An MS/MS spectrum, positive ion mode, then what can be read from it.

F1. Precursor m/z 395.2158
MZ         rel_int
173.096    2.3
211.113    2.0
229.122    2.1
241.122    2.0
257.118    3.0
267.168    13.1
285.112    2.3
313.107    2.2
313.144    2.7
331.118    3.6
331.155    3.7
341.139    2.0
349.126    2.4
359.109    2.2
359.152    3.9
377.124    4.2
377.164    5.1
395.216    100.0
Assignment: Composition C18H32N2NaO6+; not identified further. Another ion of the same compound would help confirm this. Retention time: 4.5 min.

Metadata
Source given for the study: environmental samples
Acquired on: Q Exactive
Material: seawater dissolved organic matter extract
Setting: dark incubation experiment
Extract: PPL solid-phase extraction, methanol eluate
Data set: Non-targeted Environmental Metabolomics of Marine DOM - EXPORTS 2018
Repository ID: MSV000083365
